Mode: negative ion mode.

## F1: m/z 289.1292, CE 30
1. 57.0347(5) [C3H5O-]
2. 57.0415(6)
3. 59.0138(100) [C2H3O2-]
4. 60.0172(10)
5. 87.0084(8) [C3H3O3-]
6. 113.0612(8) [C6H9O2-]
7. 204.9745(10)
8. 219.9310(5)
9. 228.9750(11)
10. 276.2711(5)
11. 280.9302(4)
12. 289.1308(12) [C13H21O7- precursor]
Call: Composition C13H21O7-; not identified further. This scan alone may not settle the call. (p = 0.93) The spectrum may be mixed. Eluted at 16.0 min.

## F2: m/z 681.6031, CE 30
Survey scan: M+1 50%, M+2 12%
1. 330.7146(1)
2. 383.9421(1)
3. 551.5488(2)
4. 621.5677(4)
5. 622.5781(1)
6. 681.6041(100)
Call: Likely inorganic or metal-containing ion. (p = 0.65). Eluted at 16.0 min.

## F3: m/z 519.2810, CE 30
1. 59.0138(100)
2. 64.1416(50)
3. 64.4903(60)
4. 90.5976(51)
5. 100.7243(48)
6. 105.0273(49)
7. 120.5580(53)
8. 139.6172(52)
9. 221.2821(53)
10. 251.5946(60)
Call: Best ion formula, uncertain: C25H43O11-. This ion alone may not settle the call. Much of the strong signal is not assigned to this ion. The spectrum may be mixed. Eluted at 16.0 min.

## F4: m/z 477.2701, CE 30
1. 57.0345(27) [C3H5O-]
2. 59.0138(100) [C2H3O2-]
3. 97.0658(40) [C6H9O-]
4. 135.9312(22)
5. 164.9347(20)
6. 186.8422(25)
7. 243.2293(20)
8. 277.7156(25)
Call: Best ion formula, uncertain: C23H41O10-. This ion alone may not settle the call. (p = 0.84) The spectrum may be mixed. Eluted at 16.0 min.

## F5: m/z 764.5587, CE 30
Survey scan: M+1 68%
1. 259.2434(8) [C19H31-]
2. 303.2330(100) [C20H31O2-]
3. 304.2355(6)
4. 460.3171(5)
5. 478.3298(17) [C24H49NO6P-]
6. 764.5636(8) [C44H79NO7P- precursor]
Call: Best ion formula, uncertain: C44H79NO7P-. Eluted at 16.0 min.

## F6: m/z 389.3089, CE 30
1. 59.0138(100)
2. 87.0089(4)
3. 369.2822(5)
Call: Tentative formulas, best first: C22H45O3S- 0.44. The spectrum may be mixed. Eluted at 16.0 min.

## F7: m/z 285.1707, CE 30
1. 59.0138(100) [C2H3O2-]
2. 267.1981(26)
3. 285.1710(45) [C15H25O5- precursor]
Call: Best ion formula, uncertain: C15H25O5-. This scan alone may not settle the call. (p = 0.83) The spectrum may be mixed. Eluted at 16.0 min.

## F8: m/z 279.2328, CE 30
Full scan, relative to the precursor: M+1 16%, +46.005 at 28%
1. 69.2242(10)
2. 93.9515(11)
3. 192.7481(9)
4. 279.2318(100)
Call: Composition C18H31O2-; not identified further. May be an in-source fragment. Eluted at 16.0 min.

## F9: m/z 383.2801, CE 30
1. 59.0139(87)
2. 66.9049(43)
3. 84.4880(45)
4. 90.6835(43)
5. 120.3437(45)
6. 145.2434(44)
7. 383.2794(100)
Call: Best ion formula, uncertain: C22H39O5-. This scan alone may not settle the call. Much of the strong signal is not assigned to this ion. The spectrum may be mixed. Eluted at 16.0 min.

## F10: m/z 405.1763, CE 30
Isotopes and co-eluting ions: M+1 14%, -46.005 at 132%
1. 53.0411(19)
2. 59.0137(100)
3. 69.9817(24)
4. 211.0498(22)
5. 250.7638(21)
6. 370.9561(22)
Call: Best ion formula, uncertain: C18H29O10-. Eluted at 16.0 min.

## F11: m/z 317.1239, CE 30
1. 57.0345(23) [C3H5O-]
2. 59.0137(100) [C2H3O2-]
3. 87.0089(37) [C3H3O3-]
4. 99.0452(69) [C5H7O2-]
5. 113.0611(25) [C6H9O2-]
6. 257.1400(27)
Call: Best ion formula, uncertain: C14H21O8-. (p = 0.57) The spectrum may be mixed. Eluted at 16.0 min.

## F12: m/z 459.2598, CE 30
1. 59.0137(100) [C2H3O2-]
2. 70.0424(21)
3. 237.1351(21) [C10H21O6-]
4. 289.8946(19)
5. 456.6520(23)
Call: Best ion formula, uncertain: C23H39O9-. This scan alone may not settle the call. (p = 0.89) The spectrum may be mixed. Eluted at 16.0 min.

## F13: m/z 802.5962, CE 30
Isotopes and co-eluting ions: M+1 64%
1. 295.2641(100) [C19H35O2-]
2. 296.2698(4)
3. 802.5971(26) [C44H85NO9P- precursor]
Call: Best ion formula, uncertain: C44H85NO9P-. Eluted at 16.0 min.

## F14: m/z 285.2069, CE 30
1. 51.0624(16)
2. 59.0137(71) [C2H3O2-]
3. 65.0667(15)
4. 87.0086(24) [C3H3O3-]
5. 267.1968(27) [C16H27O3-]
6. 285.2084(100) [C16H29O4- precursor]
Call: Ion C16H29O4-, likely [M-H]- of C16H30O4; structure open. (p = 0.80) The spectrum may be mixed. Eluted at 16.0 min.

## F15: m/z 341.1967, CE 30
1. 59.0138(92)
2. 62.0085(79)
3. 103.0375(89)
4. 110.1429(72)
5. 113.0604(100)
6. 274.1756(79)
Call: Best ion formula, uncertain: C18H29O6-. The spectrum may be mixed. Eluted at 16.0 min.

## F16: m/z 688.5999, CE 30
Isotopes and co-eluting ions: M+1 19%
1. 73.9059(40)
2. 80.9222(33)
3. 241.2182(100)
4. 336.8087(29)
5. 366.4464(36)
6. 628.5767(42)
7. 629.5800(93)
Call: Best ion formula, uncertain: C40H80NO7-. The selected precursor is its M+2 isotope peak. Eluted at 16.0 min.

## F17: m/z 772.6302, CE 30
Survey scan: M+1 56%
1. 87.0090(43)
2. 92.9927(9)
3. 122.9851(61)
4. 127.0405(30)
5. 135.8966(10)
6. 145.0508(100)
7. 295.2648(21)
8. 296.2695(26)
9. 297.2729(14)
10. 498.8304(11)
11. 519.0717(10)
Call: No annotation. Eluted at 16.0 min.

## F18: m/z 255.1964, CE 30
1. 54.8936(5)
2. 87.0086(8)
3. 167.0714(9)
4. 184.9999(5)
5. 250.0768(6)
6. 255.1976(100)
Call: Best ion formula, uncertain: C15H27O3-. The spectrum may be mixed. Eluted at 16.0 min.

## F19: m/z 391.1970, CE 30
1. 59.0138(100) [C2H3O2-]
2. 73.7064(17)
3. 105.7339(18)
4. 190.3301(20)
5. 243.7165(19)
6. 332.8232(18)
Call: Composition C18H31O9-; not identified further. This scan alone may not settle the call. (p = 0.97) The spectrum may be mixed. Eluted at 16.0 min.

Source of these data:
Species: Caenorhabditis elegans
Acquired on: Thermo Orbitrap ID-X Tribrid
Preparation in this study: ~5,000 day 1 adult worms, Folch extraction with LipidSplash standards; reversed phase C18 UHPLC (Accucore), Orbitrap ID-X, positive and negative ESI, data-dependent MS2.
Time: day 1 adult
Genotype: wild type
Medium: NGM plates with OP50, 51 mM NaCl
Method: negative mode lipidomics, C18
Material: whole worms (day 1 adults)
Project: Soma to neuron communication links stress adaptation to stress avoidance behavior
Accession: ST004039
